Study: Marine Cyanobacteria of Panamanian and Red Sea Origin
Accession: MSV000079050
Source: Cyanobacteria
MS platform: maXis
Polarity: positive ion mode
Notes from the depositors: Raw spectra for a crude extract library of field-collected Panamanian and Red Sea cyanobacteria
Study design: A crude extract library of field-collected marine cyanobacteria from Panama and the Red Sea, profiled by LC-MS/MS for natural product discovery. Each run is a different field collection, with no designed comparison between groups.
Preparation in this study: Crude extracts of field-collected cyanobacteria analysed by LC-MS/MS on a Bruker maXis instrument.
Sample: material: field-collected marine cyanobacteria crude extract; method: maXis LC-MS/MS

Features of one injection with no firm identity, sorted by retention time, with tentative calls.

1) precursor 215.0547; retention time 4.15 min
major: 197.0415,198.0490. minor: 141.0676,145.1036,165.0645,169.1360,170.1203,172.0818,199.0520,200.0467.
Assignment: [M+H]+ of C13H10OS; best candidate, uncertain: 9H-thioxanthene 10-oxide, O=S1c2ccccc2Cc2ccccc21.
Peak formulas, by exact mass: 197.0415 = C13H9S+ loss of H2O

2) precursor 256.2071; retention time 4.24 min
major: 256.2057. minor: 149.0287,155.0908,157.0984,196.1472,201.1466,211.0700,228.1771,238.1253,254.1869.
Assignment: Best ion formula, uncertain: C18H26N+.

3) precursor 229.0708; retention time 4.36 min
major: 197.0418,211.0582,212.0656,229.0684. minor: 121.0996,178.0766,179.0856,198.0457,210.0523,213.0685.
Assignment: Best ion formula, uncertain: C10H13O6+. This ion alone may not settle the call.
Peak formulas, by exact mass: 211.0582 = C10H11O5+ loss of H2O; 229.0684 = precursor

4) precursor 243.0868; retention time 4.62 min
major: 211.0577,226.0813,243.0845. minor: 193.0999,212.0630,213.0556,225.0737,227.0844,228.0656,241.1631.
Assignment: Best ion formula, uncertain: C15H15OS+.
Peak formulas, by exact mass: 193.0999 = C15H13+ loss of H2OS; 211.0577 = C14H11S+ loss of CH4O; 225.0737 = C15H13S+ loss of H2O; 243.0845 = precursor

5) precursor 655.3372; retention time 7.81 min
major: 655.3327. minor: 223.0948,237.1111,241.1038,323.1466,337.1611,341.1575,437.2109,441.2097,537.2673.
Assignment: [M+Na]+ of C31H52O13; best candidate, uncertain: COC(=O)C(OC(=O)C(OC(=O)C(OC(=O)C(OC(=O)C(OC(=O)C(O)C(C)C)C(C)C)C(C)C)C(C)C)C(C)C)C(C)C. Likely class: Carboxylic acids and derivatives.
Structure candidates for C31H52O13 [M+Na]+, most likely first: COC(=O)C(OC(=O)C(OC(=O)C(OC(=O)C(OC(=O)C(OC(=O)C(O)C(C)C)C(C)C)C(C)C)C(C)C)C(C)C)C(C)C: 61%; something else: 39%
Peak formulas, by exact mass: 437.2109 = C21H34NaO8+; 655.3327 = precursor

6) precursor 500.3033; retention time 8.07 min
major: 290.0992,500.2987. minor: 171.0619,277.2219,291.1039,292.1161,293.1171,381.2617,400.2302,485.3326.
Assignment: Best ion formula, uncertain: C33H39N3Na+. This ion alone may not settle the call.
Peak formulas, by exact mass: 290.0992 = C22H12N+; 381.2617 = C29H33+; 500.2987 = precursor

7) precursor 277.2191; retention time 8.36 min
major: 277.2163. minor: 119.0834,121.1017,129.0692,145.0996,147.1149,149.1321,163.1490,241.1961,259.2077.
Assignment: Best ion formula, uncertain: C18H29O2+. This scan alone may not settle the call.
Peak formulas, by exact mass: 121.1017 = C9H13+; 129.0692 = C10H9+; 145.0996 = C11H13+; 149.1321 = C11H17+; 163.1490 = C12H19+; 241.1961 = C18H25+ loss of 2 H2O; 259.2077 = C18H27O+ loss of H2O; 277.2163 = precursor

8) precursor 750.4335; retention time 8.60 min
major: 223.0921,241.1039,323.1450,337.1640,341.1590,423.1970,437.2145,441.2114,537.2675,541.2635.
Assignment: Best ion formula, uncertain: C36H64NO15+. This ion alone may not settle the call.
Peak formulas, by exact mass: 241.1039 = C19H13+; 323.1450 = C24H19O+; 337.1640 = C18H25O6+; 341.1590 = C17H25O7+; 441.2114 = C22H33O9+

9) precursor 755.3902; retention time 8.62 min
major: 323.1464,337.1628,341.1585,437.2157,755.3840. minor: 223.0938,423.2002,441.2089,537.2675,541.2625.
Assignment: C36H60NaO15+; most likely C36H60O15 as [M+Na]+. No structure assigned. Likely class: Carboxylic acids and derivatives.
Structure candidates for C36H60O15 [M+Na]+, most likely first: COC(=O)C(OC(=O)C(OC(=O)C(OC(=O)C(OC(=O)C(OC(=O)C(OC(=O)C(O)C(C)C)C(C)C)C(C)C)C(C)C)C(C)C)C(C)C)C(C)C (in silico): 14%; something else: 86%
Peak formulas, by exact mass: 223.0938 = C10H16NaO4+; 755.3840 = precursor

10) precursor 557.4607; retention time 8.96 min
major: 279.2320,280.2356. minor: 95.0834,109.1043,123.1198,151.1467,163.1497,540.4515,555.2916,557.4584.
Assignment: The ion is C36H61O4+. This scan alone may not settle the call.
Peak formulas, by exact mass: 151.1467 = C11H19+; 163.1497 = C12H19+; 279.2320 = C18H31O2+; 557.4584 = precursor

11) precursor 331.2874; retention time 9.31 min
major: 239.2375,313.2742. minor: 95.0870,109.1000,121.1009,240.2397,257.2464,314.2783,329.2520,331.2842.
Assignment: Tentatively the lipid MG 16:0 (C19H38O4, [M+H]+).
Peak formulas, by exact mass: 95.0870 = C7H11+; 109.1000 = C8H13+; 121.1009 = C9H13+; 239.2375 = C16H31O+ loss of C3H8O3; 257.2464 = C16H33O2+ loss of C3H6O2; 313.2742 = C19H37O3+ loss of H2O; 331.2842 = precursor

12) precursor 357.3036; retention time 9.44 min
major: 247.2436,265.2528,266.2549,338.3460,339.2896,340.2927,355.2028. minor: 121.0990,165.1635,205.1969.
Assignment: Best ion formula, uncertain: C21H41O4+.

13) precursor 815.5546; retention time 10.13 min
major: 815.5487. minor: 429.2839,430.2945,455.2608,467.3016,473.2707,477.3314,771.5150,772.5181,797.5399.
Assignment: Best ion formula, uncertain: C46H81NaO8P+. This ion alone may not settle the call.
Peak formulas, by exact mass: 473.2707 = C24H42O7P+; 797.5399 = C46H79NaO7P+ loss of H2O; 815.5487 = precursor

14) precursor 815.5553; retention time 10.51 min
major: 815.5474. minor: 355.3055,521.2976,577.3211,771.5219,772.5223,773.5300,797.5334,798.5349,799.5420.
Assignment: Best ion formula, uncertain: C46H81NaO8P+. This ion alone may not settle the call.

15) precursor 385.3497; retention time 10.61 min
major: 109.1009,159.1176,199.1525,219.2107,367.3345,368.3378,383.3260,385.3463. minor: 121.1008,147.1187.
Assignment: Best ion formula, uncertain: C27H45O+.

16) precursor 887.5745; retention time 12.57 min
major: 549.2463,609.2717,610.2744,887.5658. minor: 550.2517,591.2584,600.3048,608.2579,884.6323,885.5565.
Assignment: Best ion formula, uncertain: C55H75N4O6+.
Structure candidates for C55H74N4O6 [M+H]+, most likely first: Bacteriochlorophyll B, CC=C1c2cc3[nH]c4c(c3C)C(=O)C(C(=O)OC)c4c3nc(cc4[nH]c(cc(n2)C1C)c(C(C)=O)c4C)C(C)C3CCC(=O)OCC=C(C)CCCC(C)CCCC(C)CCCC(C)C: 22%; C=Cc1c2[nH]c(c1C)C=C1NC(=C3c4[nH]c(c(C)c4C(=O)C3C(=O)OC)C=c3[nH]c(c(C=O)c3CC)=C2)C(CCC(=O)OCC=C(C)CCCC(C)CCCC(C)CCCC(C)C)C1C: 4%; something else: 74%
Peak formulas, by exact mass: 549.2463 = C33H33N4O4+; 591.2584 = C35H35N4O5+; 609.2717 = C35H37N4O6+; 887.5658 = precursor
